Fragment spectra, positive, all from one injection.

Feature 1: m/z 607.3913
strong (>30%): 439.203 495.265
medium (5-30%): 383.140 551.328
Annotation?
Likely formula C38H55O4P ([M+H]+, ion C38H56O4P+). Class: Organic phosphoric acids and derivatives. Confidence 0.88. Observed at 3499 s.
Chance of each structure for C38H55O4P [M+H]+: CC(C)(C)c1ccc(OP(=O)(Oc2ccc(C(C)(C)C)cc2C(C)(C)C)Oc2ccc(C(C)(C)C)cc2C(C)(C)C)cc1 (in silico), p=0.16 | (2-tert-butylphenyl) bis(2,4-ditert-butylphenyl) phosphate, CC(C)(C)c1ccc(OP(=O)(Oc2ccccc2C(C)(C)C)Oc2ccc(C(C)(C)C)cc2C(C)(C)C)c(C(C)(C)C)c1, p=0.04 | not listed, p=0.80
Peak assignments: 551.328 C34H48O4P+ (loss of C4H8) | 495.265 C30H40O4P+ (loss of C8H16) | 439.203 C26H32O4P+ (loss of C12H24) | 383.140 C22H24O4P+

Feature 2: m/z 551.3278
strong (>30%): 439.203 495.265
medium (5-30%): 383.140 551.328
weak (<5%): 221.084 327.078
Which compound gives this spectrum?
[M+H]+ of C34H47O4P; a weak lead is bis(2,4-ditert-butylphenyl) phenyl phosphate, CC(C)(C)c1ccc(OP(=O)(Oc2ccccc2)Oc2ccc(C(C)(C)C)cc2C(C)(C)C)c(C(C)(C)C)c1 or something close to it. Class: Organic phosphoric acids and derivatives. Confidence 0.52. Observed at 3503 s.
Chance of each structure for C34H47O4P [M+H]+: bis(2,4-ditert-butylphenyl) phenyl phosphate, CC(C)(C)c1ccc(OP(=O)(Oc2ccccc2)Oc2ccc(C(C)(C)C)cc2C(C)(C)C)c(C(C)(C)C)c1, p=0.35 | not listed, p=0.65
Peak assignments: 551.328 C34H48O4P+ precursor | 495.265 C30H40O4P+ (loss of C4H8) | 439.203 C26H32O4P+ (loss of C8H16) | 383.140 C22H24O4P+ (loss of C12H24)

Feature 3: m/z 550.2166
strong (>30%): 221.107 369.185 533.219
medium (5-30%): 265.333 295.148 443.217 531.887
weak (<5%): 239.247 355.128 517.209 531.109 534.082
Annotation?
Likely siloxane background ion. A better scan would help confirm this. Confidence 0.93. Observed at 3506 s.

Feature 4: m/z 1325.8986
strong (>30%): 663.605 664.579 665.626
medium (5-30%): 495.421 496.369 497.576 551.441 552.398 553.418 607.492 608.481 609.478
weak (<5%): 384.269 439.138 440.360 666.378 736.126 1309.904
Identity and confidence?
Best ion formula, uncertain: C84H127O8P2+. This ion alone may not settle the call. Some main peaks are unassigned, so the spectrum may be mixed. Observed at 3506 s.

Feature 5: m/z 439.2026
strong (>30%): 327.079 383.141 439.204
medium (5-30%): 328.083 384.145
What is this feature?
Likely formula C26H31O4P ([M+H]+, ion C26H32O4P+). Confidence 0.78. Observed at 3509 s.
Chance of each structure for C26H31O4P [M+H]+: bis(4-tert-butylphenyl) phenyl phosphate, CC(C)(C)c1ccc(OP(=O)(Oc2ccccc2)Oc2ccc(C(C)(C)C)cc2)cc1, p=0.30 | bis(2-tert-butylphenyl) phenyl phosphate, CC(C)(C)c1ccccc1OP(=O)(Oc1ccccc1)Oc1ccccc1C(C)(C)C, p=0.12 | (2,4-ditert-butylphenyl) diphenyl phosphate, CC(C)(C)c1ccc(OP(=O)(Oc2ccccc2)Oc2ccccc2)c(C(C)(C)C)c1, p=0.03 | not listed, p=0.55
Peak assignments: 439.204 C26H32O4P+ precursor | 383.141 C22H24O4P+ (loss of C4H8) | 327.079 C18H16O4P+ (loss of C8H16)

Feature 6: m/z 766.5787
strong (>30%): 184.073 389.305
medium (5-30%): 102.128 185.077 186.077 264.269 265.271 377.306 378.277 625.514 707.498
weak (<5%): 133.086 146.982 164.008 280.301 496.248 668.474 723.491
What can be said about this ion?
Best ion formula, uncertain: C44H81NO7P+. Confidence 0.51. Observed at 3512 s.
Peak assignments: 707.498 C41H72O7P+ (loss of C3H9N) | 389.305 C25H41O3+ | 378.277 C19H41NO4P+ | 377.306 C24H41O3+ | 264.269 C18H34N+ | 184.073 C5H15NO4P+ | 102.128 C6H16N+

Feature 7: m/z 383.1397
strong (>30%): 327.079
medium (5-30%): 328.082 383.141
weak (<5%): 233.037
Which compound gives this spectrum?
[M+H]+ of C22H23O4P; a weak lead is (2-tert-butylphenyl) diphenyl phosphate, CC(C)(C)c1ccccc1OP(=O)(Oc1ccccc1)Oc1ccccc1 or something close to it. Confidence 0.51. Observed at 3521 s.
Chance of each structure for C22H23O4P [M+H]+: (2-tert-butylphenyl) diphenyl phosphate, CC(C)(C)c1ccccc1OP(=O)(Oc1ccccc1)Oc1ccccc1, p=0.16 | (4-tert-butylphenyl) diphenyl phosphate, CC(C)(C)c1ccc(OP(=O)(Oc2ccccc2)Oc2ccccc2)cc1, p=0.16 | not listed, p=0.68
Peak assignments: 383.141 C22H24O4P+ precursor | 327.079 C18H16O4P+ (loss of C4H8)

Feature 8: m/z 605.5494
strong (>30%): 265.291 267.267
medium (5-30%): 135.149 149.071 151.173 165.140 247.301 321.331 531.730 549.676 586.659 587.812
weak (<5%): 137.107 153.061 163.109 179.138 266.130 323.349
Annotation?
The ion is C39H73O4+. A better scan would help confirm this. Observed at 3523 s.

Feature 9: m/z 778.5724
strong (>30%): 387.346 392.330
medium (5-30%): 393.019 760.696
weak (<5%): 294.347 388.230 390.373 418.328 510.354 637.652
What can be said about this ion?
Best ion formula, uncertain: C45H81NO7P+. A better scan would help confirm this. Confidence 0.63. Observed at 3527 s.
Peak assignments: 387.346 C23H47O4+

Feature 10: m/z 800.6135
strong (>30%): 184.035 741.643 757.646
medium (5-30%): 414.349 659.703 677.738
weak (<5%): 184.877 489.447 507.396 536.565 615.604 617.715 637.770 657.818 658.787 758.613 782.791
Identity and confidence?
Best ion formula, uncertain: C45H87NO8P+. A better scan would help confirm this. Observed at 3528 s.

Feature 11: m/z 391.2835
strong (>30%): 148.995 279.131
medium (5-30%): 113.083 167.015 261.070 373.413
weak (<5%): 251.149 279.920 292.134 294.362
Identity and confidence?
Best ion formula, uncertain: C24H39O4+. A better scan would help confirm this. Some main peaks are unassigned, so the spectrum may be mixed. Observed at 3532 s.

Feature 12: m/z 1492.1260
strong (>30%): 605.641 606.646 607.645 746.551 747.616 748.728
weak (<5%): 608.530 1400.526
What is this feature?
Best ion formula, uncertain: C82H161N2O16P2+. This ion alone may not settle the call. Some main peaks are unassigned, so the spectrum may be mixed. Observed at 3536 s.

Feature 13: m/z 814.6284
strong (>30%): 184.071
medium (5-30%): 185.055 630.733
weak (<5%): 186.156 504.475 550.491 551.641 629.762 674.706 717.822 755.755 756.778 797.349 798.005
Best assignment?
Best ion formula, uncertain: C46H89NO8P+. Observed at 3542 s.

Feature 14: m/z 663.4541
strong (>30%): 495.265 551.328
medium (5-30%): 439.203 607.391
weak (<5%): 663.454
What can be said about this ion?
[M+H]+ of C42H63O4P; probably Tris(2,4-di-tert-butylphenyl)phosphate, CC(C)(C)c1ccc(OP(=O)(Oc2ccc(C(C)(C)C)cc2C(C)(C)C)Oc2ccc(C(C)(C)C)cc2C(C)(C)C)c(C(C)(C)C)c1 or a near isomer. Class: Organic phosphoric acids and derivatives. Confidence 0.75. Observed at 3554 s.
Chance of each structure for C42H63O4P [M+H]+: Tris(2,4-di-tert-butylphenyl)phosphate, CC(C)(C)c1ccc(OP(=O)(Oc2ccc(C(C)(C)C)cc2C(C)(C)C)Oc2ccc(C(C)(C)C)cc2C(C)(C)C)c(C(C)(C)C)c1, p=0.40 | tris(3,5-ditert-butylphenyl) phosphate, CC(C)(C)c1cc(OP(=O)(Oc2cc(C(C)(C)C)cc(C(C)(C)C)c2)Oc2cc(C(C)(C)C)cc(C(C)(C)C)c2)cc(C(C)(C)C)c1, p=0.04 | not listed, p=0.56
Peak assignments: 663.454 C42H64O4P+ precursor | 607.391 C38H56O4P+ (loss of C4H8) | 551.328 C34H48O4P+ (loss of C8H16) | 495.265 C30H40O4P+ (loss of C12H24) | 439.203 C26H32O4P+

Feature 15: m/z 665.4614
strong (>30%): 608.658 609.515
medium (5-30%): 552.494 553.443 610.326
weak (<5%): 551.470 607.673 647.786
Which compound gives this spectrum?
Best ion formula, uncertain: C42H64O4P+. What was isolated is the M+2 isotope of that ion. Observed at 3563 s.

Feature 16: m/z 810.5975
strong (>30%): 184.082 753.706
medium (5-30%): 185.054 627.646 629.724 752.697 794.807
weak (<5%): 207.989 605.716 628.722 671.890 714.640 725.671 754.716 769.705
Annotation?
Best ion formula, uncertain: C46H85NO8P+. A better scan would help confirm this. Observed at 3566 s.

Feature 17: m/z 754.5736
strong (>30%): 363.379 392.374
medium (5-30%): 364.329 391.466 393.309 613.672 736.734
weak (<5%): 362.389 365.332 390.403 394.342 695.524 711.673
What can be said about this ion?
The ion is C43H81NO7P+. A better scan would help confirm this. Some main peaks are unassigned, so the spectrum may be mixed. Observed at 3568 s.

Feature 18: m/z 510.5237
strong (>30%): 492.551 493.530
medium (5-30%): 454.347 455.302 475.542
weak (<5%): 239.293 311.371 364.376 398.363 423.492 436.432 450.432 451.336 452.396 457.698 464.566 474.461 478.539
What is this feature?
Best ion formula, uncertain: C33H68NO2+. A better scan would help confirm this. Observed at 3570 s.

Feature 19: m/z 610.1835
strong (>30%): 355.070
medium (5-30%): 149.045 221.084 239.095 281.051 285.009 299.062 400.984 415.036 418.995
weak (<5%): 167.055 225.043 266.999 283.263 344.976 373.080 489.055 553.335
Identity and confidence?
Likely siloxane background ion. Confidence 0.95. Observed at 3570 s.

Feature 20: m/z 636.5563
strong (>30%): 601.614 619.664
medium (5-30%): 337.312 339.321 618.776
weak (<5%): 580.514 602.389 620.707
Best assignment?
Best ion formula, uncertain: C39H74NO5+. A better scan would help confirm this. Some main peaks are unassigned, so the spectrum may be mixed. Observed at 3576 s.

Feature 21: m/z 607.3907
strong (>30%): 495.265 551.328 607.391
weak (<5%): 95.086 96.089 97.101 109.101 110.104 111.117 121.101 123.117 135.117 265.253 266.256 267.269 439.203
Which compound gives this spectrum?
Likely formula C38H55O4P ([M+H]+, ion C38H56O4P+). Confidence 0.79. Observed at 3576 s.
Chance of each structure for C38H55O4P [M+H]+: CC(C)(C)c1ccc(OP(=O)(Oc2ccc(C(C)(C)C)cc2C(C)(C)C)Oc2ccc(C(C)(C)C)cc2C(C)(C)C)cc1 (in silico), p=0.15 | (2-tert-butylphenyl) bis(2,4-ditert-butylphenyl) phosphate, CC(C)(C)c1ccc(OP(=O)(Oc2ccccc2C(C)(C)C)Oc2ccc(C(C)(C)C)cc2C(C)(C)C)c(C(C)(C)C)c1, p=0.06 | not listed, p=0.79
Peak assignments: 607.391 C38H56O4P+ precursor | 551.328 C34H48O4P+ (loss of C4H8) | 495.265 C30H40O4P+ (loss of C8H16) | 439.203 C26H32O4P+ (loss of C12H24) | 95.086 C7H11+

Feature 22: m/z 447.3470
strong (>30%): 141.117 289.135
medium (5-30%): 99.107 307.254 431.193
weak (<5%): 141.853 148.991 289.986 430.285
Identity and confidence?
Best ion formula, uncertain: C28H47O4+. A better scan would help confirm this. Some main peaks are unassigned, so the spectrum may be mixed. Observed at 3586 s.

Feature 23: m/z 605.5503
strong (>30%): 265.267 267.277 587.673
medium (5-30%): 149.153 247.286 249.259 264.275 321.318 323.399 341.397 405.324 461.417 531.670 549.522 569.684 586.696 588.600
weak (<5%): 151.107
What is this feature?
The ion is C39H73O4+. A better scan would help confirm this. Observed at 3588 s.

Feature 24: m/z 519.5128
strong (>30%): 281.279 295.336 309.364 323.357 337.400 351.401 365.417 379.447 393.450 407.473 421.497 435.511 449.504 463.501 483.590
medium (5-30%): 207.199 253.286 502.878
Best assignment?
Best ion formula, uncertain: C35H67O2+. A better scan would help confirm this. Some main peaks are unassigned, so the spectrum may be mixed. Observed at 3614 s.

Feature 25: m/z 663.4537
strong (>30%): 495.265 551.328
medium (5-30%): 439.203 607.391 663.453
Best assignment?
[M+H]+ of C42H63O4P; probably Tris(2,4-di-tert-butylphenyl)phosphate, CC(C)(C)c1ccc(OP(=O)(Oc2ccc(C(C)(C)C)cc2C(C)(C)C)Oc2ccc(C(C)(C)C)cc2C(C)(C)C)c(C(C)(C)C)c1 or a near isomer. Class: Organic phosphoric acids and derivatives. Confidence 0.75. Observed at 3615 s.
Chance of each structure for C42H63O4P [M+H]+: Tris(2,4-di-tert-butylphenyl)phosphate, CC(C)(C)c1ccc(OP(=O)(Oc2ccc(C(C)(C)C)cc2C(C)(C)C)Oc2ccc(C(C)(C)C)cc2C(C)(C)C)c(C(C)(C)C)c1, p=0.40 | tris(3,5-ditert-butylphenyl) phosphate, CC(C)(C)c1cc(OP(=O)(Oc2cc(C(C)(C)C)cc(C(C)(C)C)c2)Oc2cc(C(C)(C)C)cc(C(C)(C)C)c2)cc(C(C)(C)C)c1, p=0.04 | not listed, p=0.56
Peak assignments: 663.453 C42H64O4P+ precursor | 607.391 C38H56O4P+ (loss of C4H8) | 551.328 C34H48O4P+ (loss of C8H16) | 495.265 C30H40O4P+ (loss of C12H24) | 439.203 C26H32O4P+

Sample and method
Source: Homo sapiens
MS platform: LTQ Orbitrap Velos
Run details: time: 12 h; method: lipidomics LC-MS/MS, HSST3 column, positive mode; material: primary lung fibroblasts; treatment: mock infection (control)
Dataset: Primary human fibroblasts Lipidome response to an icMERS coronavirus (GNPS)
